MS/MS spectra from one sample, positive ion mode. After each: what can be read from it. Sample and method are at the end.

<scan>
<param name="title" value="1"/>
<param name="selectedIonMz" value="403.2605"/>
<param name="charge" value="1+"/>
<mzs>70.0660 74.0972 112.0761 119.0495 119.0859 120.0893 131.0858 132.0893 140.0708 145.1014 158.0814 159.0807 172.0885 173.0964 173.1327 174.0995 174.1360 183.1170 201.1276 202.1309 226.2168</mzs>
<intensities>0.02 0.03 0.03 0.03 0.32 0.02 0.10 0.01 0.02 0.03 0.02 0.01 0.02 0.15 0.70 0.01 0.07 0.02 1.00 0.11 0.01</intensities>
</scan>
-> Small ions: 173.1327 C13H17+, 131.0858 C10H11+, 119.0859 C9H11+. Observed at 35.4 min.

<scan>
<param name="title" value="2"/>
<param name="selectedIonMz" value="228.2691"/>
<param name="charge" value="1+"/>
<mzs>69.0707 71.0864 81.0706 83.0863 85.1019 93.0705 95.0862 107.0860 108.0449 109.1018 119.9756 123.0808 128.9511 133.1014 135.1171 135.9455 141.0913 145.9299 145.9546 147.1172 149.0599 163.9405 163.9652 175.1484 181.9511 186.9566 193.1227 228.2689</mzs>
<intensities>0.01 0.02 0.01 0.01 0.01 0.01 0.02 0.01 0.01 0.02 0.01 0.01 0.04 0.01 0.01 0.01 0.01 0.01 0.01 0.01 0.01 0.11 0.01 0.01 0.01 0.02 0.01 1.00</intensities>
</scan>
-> Small ions: 85.1019 C6H13+, 71.0864 C5H11+. Observed at 35.4 min.

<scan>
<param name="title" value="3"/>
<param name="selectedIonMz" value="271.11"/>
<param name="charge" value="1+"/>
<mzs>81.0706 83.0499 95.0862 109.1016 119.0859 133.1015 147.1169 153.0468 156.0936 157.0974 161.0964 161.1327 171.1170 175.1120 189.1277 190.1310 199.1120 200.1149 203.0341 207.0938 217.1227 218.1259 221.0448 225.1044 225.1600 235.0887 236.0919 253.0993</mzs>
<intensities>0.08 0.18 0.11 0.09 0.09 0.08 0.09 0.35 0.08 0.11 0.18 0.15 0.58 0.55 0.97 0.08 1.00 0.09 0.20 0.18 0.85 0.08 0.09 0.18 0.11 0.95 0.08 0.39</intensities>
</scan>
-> Small ions: 161.1327 C12H17+, 147.1169 C11H15+, 133.1015 C10H13+, 119.0859 C9H11+, 109.1016 C8H13+, 95.0862 C7H11+, 83.0499 C5H7O+, 81.0706 C6H9+. Observed at 35.3 min.

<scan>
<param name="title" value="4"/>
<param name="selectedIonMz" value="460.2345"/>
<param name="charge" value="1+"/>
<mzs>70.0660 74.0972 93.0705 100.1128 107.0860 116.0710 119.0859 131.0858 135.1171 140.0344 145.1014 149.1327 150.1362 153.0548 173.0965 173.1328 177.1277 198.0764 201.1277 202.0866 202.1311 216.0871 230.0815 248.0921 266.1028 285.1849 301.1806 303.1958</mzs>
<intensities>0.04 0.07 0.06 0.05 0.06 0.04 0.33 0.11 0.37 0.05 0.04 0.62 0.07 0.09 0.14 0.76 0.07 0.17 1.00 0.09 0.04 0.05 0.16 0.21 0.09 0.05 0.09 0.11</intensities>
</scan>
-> Small ions: 173.1328 C13H17+, 140.0344 C6H6NO3+, 131.0858 C10H11+, 119.0859 C9H11+, 107.0860 C8H11+, 93.0705 C7H9+, 74.0972 C4H12N+. Observed at 35.4 min.

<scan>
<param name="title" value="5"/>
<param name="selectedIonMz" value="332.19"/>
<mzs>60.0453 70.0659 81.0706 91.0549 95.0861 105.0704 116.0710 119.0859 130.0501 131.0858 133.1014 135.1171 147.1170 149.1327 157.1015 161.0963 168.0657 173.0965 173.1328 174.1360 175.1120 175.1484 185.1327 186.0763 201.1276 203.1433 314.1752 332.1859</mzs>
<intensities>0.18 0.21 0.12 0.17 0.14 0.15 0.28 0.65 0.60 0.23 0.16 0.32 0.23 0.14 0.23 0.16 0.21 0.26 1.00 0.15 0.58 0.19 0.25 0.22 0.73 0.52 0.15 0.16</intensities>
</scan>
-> Small ions: 173.1328 C13H17+, 157.1015 C12H13+, 147.1170 C11H15+, 133.1014 C10H13+, 131.0858 C10H11+, 130.0501 C5H8NO3+, 119.0859 C9H11+, 116.0710 C5H10NO2+, 105.0704 C8H9+, 95.0861 C7H11+, 91.0549 C7H7+, 81.0706 C6H9+, 70.0659 C4H8N+, 60.0453 C2H6NO+. Observed at 35.4 min.

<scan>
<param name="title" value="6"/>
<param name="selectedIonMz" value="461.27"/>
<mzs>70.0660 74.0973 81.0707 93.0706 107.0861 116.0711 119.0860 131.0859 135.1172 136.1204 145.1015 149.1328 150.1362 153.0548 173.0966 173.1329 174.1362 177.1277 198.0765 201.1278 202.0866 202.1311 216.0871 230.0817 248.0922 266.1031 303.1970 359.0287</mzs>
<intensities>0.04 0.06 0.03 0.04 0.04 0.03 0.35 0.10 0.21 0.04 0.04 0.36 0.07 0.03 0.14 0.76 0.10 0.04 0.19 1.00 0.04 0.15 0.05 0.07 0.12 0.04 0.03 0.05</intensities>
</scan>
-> Small ions: 173.1329 C13H17+, 131.0859 C10H11+, 119.0860 C9H11+, 74.0973 C4H12N+. Observed at 35.4 min.

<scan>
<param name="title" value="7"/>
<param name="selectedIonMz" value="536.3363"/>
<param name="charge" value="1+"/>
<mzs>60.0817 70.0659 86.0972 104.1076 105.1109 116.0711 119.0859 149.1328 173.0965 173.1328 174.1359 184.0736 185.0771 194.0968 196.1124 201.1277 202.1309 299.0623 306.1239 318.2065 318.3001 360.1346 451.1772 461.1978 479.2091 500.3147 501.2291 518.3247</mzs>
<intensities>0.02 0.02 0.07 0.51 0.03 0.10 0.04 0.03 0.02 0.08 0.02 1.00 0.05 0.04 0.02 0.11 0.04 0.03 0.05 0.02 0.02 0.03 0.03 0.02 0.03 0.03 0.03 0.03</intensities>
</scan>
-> Small ions: 173.1328 C13H17+, 116.0711 C5H10NO2+, 104.1076 C5H14NO+, 86.0972 C5H12N+. Observed at 35.4 min.

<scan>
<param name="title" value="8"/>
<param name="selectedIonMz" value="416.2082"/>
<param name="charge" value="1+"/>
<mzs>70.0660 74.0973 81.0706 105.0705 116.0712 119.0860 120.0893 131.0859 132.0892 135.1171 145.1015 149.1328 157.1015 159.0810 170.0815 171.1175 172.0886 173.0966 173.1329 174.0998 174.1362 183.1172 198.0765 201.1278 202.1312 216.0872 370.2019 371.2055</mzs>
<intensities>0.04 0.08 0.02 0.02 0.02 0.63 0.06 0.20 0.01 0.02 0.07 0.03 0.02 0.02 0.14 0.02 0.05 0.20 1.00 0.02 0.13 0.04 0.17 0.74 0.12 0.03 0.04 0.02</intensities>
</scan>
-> Small ions: 173.1329 C13H17+, 145.1015 C11H13+, 131.0859 C10H11+, 119.0860 C9H11+, 74.0973 C4H12N+. Observed at 35.3 min.

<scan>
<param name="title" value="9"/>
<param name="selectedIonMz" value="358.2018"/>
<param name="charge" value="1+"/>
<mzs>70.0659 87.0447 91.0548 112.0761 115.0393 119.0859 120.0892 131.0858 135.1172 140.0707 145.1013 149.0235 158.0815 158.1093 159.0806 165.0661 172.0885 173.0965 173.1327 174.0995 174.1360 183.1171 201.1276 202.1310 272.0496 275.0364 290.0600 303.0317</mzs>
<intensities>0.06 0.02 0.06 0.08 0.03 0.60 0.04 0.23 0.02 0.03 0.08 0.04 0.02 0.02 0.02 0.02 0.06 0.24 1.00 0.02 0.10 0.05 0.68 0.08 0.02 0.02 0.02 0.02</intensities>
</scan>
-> Small ions: 173.1327 C13H17+, 145.1013 C11H13+, 131.0858 C10H11+, 119.0859 C9H11+, 112.0761 C6H10NO+, 91.0548 C7H7+, 70.0659 C4H8N+. Observed at 35.4 min.

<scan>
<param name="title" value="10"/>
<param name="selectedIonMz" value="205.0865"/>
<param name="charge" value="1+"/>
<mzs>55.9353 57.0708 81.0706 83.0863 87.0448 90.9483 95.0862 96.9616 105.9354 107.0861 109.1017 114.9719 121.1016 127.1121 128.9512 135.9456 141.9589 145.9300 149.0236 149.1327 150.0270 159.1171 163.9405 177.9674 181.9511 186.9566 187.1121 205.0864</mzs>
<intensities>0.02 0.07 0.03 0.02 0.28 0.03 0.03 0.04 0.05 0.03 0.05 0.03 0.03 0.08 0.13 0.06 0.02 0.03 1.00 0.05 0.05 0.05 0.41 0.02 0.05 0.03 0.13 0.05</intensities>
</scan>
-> Small ions: 127.1121 C8H15O+, 87.0448 C4H7O2+, 57.0708 C4H9+. Observed at 35.4 min.

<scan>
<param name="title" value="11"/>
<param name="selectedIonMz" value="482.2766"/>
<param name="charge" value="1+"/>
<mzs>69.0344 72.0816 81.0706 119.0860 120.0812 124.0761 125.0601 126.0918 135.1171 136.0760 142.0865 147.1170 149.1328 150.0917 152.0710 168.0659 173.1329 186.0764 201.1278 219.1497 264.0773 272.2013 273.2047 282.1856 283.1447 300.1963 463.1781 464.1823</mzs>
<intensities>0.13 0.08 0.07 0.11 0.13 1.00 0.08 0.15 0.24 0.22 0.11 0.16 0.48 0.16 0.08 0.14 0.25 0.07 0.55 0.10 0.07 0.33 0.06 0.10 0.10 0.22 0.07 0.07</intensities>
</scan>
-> Small ions: 173.1329 C13H17+, 147.1170 C11H15+, 126.0918 C7H12NO+, 125.0601 C7H9O2+, 124.0761 C7H10NO+, 120.0812 C8H10N+, 119.0860 C9H11+, 81.0706 C6H9+, 72.0816 C4H10N+, 69.0344 C4H5O+. Observed at 35.4 min.

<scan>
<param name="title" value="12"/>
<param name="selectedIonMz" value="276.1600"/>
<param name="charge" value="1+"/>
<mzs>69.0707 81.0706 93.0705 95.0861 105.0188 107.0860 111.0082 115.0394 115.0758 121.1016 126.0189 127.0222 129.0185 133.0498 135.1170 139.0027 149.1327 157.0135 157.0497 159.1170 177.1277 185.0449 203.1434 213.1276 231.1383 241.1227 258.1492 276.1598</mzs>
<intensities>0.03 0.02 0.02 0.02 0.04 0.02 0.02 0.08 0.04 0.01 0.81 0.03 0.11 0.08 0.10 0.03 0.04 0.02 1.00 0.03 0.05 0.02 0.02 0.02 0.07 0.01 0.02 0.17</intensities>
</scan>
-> Small ions: 126.0189 C5H4NO3+, 115.0394 C5H7O3+. Observed at 35.5 min.

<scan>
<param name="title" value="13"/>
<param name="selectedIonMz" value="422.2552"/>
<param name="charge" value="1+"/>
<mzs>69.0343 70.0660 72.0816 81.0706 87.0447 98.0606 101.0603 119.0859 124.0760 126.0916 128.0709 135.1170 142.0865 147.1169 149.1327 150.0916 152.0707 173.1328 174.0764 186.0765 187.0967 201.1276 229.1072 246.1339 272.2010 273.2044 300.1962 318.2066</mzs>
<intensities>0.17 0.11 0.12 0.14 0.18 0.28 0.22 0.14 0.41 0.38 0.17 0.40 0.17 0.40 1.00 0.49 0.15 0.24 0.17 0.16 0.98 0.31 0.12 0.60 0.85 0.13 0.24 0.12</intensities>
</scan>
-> Small ions: 173.1328 C13H17+, 147.1169 C11H15+, 128.0709 C6H10NO2+, 124.0760 C7H10NO+, 119.0859 C9H11+, 101.0603 C5H9O2+, 98.0606 C5H8NO+, 87.0447 C4H7O2+, 81.0706 C6H9+, 72.0816 C4H10N+, 70.0660 C4H8N+, 69.0343 C4H5O+. Observed at 35.4 min.

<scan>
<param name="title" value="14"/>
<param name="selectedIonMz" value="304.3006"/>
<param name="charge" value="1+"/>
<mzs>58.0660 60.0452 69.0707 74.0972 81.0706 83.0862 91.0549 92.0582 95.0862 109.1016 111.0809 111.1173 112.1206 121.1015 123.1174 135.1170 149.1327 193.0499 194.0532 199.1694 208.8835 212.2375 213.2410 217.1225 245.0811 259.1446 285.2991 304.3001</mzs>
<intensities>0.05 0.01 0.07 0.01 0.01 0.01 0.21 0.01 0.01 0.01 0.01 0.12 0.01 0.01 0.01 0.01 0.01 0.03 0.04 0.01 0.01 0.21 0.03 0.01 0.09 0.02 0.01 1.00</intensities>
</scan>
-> Small ions: 111.1173 C8H15+, 91.0549 C7H7+, 81.0706 C6H9+, 69.0707 C5H9+, 58.0660 C3H8N+. Observed at 35.4 min.

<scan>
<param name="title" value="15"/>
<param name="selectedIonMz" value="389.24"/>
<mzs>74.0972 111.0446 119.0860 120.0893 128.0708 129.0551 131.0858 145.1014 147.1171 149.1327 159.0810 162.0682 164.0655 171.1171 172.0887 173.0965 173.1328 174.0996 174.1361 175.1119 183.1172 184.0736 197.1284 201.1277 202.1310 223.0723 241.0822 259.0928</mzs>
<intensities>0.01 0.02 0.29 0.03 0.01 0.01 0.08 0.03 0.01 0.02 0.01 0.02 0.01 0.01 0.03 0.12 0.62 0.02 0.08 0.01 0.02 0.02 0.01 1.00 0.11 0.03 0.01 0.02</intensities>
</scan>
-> Small ions: 173.1328 C13H17+, 131.0858 C10H11+, 119.0860 C9H11+. Observed at 35.4 min.

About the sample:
Species: Aspergillus aculeatus
MS platform: Q Exactive
Data set: FAC-MS A terreus
Tags: FAC-MS
Repository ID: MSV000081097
